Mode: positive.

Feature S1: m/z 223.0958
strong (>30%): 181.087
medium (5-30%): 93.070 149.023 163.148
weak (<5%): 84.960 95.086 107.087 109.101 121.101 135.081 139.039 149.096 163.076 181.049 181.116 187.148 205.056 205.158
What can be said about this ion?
Likely formula C12H14O4 ([M+H]+, ion C12H15O4+).
Fragment ions: 181.087 = C10H13O3+ (loss of C2H2O); 149.023 = C8H5O3+ (loss of C4H10O); 107.087 = C8H11+; 93.070 = C7H9+

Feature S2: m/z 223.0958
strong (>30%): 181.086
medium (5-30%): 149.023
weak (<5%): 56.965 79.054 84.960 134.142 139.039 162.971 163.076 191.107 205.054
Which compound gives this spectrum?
Ion formula C12H15O4+; adduct and structure open.
Possible structures for C12H16O5 [M+H-H2O]+ (probability): CMPF, CCCc1oc(CCC(=O)O)c(C(=O)O)c1C (30%); none of these (70%)
Fragment ions: 181.086 = C10H13O3+ (loss of C2H2O); 149.023 = C8H5O3+ (loss of C4H10O)

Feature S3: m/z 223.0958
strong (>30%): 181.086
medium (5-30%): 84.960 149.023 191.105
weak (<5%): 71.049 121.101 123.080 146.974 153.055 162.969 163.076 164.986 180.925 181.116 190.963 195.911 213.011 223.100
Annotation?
Ion formula C12H15O4+; adduct and structure open. A better scan would help confirm this.
Fragment ions: 181.086 = C10H13O3+ (loss of C2H2O); 149.023 = C8H5O3+ (loss of C4H10O)

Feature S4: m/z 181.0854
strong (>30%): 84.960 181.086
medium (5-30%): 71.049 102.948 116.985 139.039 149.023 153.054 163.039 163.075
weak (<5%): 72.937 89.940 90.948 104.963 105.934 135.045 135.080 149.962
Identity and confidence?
Ion formula C10H13O3+; adduct and structure open. Possibly formed in the source.

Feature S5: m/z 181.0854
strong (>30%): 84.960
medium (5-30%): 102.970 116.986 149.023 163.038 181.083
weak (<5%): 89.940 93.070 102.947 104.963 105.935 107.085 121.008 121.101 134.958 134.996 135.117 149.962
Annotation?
Ion formula probably C10H13O3+. Much of the strong signal is not assigned to this ion.

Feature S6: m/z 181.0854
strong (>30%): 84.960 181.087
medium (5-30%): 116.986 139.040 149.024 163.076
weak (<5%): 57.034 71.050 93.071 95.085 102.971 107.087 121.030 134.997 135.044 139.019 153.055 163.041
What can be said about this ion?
Ion formula probably C10H13O3+. Much of the strong signal is not assigned to this ion.

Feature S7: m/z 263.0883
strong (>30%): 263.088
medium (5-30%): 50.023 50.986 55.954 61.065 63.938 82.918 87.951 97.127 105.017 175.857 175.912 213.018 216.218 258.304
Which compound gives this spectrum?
Reads as inorganic or metal-containing ion. A better scan would help confirm this.

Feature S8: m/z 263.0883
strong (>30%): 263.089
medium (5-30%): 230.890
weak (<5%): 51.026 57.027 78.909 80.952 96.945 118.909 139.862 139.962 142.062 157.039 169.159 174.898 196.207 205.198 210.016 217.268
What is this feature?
Reads as inorganic or metal-containing ion. A better scan would help confirm this.

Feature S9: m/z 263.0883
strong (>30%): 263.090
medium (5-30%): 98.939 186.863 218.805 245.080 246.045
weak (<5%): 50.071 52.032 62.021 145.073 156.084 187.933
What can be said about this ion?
Reads as inorganic or metal-containing ion. A better scan would help confirm this.

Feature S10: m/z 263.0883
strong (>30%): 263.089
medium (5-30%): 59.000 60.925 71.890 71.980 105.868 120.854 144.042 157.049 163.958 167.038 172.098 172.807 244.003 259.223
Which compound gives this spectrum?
Reads as inorganic or metal-containing ion. A better scan would help confirm this.

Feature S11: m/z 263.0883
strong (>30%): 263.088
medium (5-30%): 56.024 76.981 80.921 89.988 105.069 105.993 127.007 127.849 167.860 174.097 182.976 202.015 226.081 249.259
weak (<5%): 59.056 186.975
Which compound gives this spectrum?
Reads as inorganic or metal-containing ion. A better scan would help confirm this.

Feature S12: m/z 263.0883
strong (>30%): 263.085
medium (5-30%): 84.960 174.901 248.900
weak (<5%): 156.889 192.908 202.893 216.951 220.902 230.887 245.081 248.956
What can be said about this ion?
Reads as inorganic or metal-containing ion.

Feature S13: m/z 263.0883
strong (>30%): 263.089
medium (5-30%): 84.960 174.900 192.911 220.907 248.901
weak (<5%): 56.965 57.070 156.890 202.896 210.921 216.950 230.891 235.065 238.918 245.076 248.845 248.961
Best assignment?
Reads as inorganic or metal-containing ion.

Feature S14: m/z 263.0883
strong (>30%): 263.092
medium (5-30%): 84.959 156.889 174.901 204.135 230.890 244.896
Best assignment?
Reads as inorganic or metal-containing ion. A better scan would help confirm this.

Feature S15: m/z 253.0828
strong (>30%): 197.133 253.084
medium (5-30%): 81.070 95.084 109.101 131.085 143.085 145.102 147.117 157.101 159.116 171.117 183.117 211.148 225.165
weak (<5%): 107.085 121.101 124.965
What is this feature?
Ion formula C14H14NaO3+; adduct and structure open. This ion alone may not settle the call.

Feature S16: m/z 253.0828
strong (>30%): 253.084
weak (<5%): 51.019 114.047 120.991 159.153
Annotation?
Ion formula C14H14NaO3+; adduct and structure open. This ion alone may not settle the call.

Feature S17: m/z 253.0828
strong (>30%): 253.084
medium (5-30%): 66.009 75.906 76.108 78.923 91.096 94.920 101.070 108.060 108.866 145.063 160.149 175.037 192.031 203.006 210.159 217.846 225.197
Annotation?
Ion formula C14H14NaO3+; adduct and structure open. This ion alone may not settle the call.

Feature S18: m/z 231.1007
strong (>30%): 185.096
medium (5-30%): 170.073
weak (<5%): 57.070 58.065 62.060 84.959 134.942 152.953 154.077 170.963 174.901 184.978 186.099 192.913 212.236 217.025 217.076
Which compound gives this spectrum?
Likely formula C14H14O3 ([M+H]+, ion C14H15O3+). Class: Naphthalenes. A better scan would help confirm this.
Fragment ions: 185.096 = C13H13O+ (loss of CH2O2)

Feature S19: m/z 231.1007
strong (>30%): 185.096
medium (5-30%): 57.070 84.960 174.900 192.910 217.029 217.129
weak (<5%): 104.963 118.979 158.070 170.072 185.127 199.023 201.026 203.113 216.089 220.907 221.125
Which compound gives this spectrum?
Ion formula C14H15O3+; adduct and structure open. A better scan would help confirm this.
Fragment ions: 185.096 = C13H13O+ (loss of CH2O2); 57.070 = C4H9+

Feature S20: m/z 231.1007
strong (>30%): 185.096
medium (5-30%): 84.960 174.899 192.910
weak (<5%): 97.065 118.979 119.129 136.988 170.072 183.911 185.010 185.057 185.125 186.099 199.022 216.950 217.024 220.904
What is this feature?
Likely formula C14H14O3 ([M+H]+, ion C14H15O3+). Class: Naphthalenes. A better scan would help confirm this.
Fragment ions: 185.096 = C13H13O+ (loss of CH2O2)

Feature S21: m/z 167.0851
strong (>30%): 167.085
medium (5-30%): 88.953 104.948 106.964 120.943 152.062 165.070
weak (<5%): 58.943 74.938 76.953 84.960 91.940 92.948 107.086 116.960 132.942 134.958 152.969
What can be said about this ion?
Reads as inorganic or metal-containing ion.

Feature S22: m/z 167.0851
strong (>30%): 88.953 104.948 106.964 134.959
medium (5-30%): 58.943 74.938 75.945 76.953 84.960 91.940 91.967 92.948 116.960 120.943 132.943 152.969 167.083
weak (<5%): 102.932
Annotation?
Reads as inorganic or metal-containing ion.

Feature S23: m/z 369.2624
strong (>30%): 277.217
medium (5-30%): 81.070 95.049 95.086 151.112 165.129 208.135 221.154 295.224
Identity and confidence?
Likely formula C21H36O5 ([M+H]+, ion C21H37O5+). Class: Fatty Acyls.
Fragment ions: 277.217 = C18H29O2+ (loss of C3H8O3); 221.154 = C14H21O2+; 151.112 = C10H15O+; 95.086 = C7H11+; 95.049 = C6H7O+; 81.070 = C6H9+

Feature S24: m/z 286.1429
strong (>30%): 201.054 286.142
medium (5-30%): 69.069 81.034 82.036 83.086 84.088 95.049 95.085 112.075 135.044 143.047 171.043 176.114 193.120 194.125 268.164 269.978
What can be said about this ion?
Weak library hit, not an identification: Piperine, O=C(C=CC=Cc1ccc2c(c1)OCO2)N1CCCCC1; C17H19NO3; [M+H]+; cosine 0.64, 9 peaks. Formula candidates: C17H20NO3+, score 0.80. The first would be C17H19NO3 as [M+H]+. Assuming C17H20NO3+: fragment formulas: 201.054 C12H9O3+, 135.044 C8H7O2+, 112.075 C6H10NO+, 95.085 C7H11+, 95.049 C6H7O+, 83.086 C6H11+, 81.034 C5H5O+, 69.069 C5H9+.

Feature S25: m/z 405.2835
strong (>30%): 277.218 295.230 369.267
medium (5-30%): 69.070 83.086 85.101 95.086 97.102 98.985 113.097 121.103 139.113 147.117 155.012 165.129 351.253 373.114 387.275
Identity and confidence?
Ion formula probably C21H41O7+. A better scan would help confirm this.
